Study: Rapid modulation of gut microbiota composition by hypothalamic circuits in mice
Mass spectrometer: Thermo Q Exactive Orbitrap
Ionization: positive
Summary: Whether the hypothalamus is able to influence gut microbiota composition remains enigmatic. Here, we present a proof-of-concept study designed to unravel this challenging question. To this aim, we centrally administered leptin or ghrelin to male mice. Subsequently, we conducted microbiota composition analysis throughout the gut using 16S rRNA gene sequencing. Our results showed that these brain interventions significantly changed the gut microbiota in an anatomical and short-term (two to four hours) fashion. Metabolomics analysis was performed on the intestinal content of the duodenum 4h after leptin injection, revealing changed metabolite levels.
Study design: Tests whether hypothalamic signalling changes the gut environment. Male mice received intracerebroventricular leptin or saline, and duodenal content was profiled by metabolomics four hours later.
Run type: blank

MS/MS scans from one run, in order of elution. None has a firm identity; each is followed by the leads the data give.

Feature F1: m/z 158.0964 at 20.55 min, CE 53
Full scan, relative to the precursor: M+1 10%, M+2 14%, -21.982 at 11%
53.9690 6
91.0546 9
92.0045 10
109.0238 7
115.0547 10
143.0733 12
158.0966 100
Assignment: C11H12N+; most likely C11H11N as [M+H]+. No structure assigned.
Structure candidates for C11H11N [M+H]+, most likely first: 0.11 2,6-Dimethylquinoline, Cc1ccc2nc(C)ccc2c1 | 0.08 2,4-dimethylquinoline, Cc1cc(C)c2ccccc2n1 | 0.06 2,7-dimethylquinoline, Cc1ccc2ccc(C)nc2c1 | 0.05 2,8-dimethylquinoline, Cc1ccc2cccc(C)c2n1 | 0.70 something else
Peak formulas, by exact mass: 158.0966 precursor | 143.0733 C10H9N+• | 115.0547 C9H7+ loss of C2H5N | 91.0546 C7H7+ loss of C4H5N

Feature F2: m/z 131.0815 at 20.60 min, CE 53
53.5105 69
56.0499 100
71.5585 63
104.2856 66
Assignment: The ion is C5H11N2O2+. This ion alone may not settle the call. The spectrum may be mixed.

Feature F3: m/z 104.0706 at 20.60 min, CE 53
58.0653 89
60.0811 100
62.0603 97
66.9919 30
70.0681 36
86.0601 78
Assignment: C4H10NO2+; most likely C4H9NO2 as [M+H]+. No structure assigned. This scan alone may not settle the call. The spectrum may be mixed.
Peak formulas, by exact mass: 86.0601 C4H8NO+ loss of H2O | 62.0603 C2H8NO+ loss of C2H2O | 60.0811 C3H10N+ loss of CO2 | 58.0653 C3H8N+ loss of CH2O2
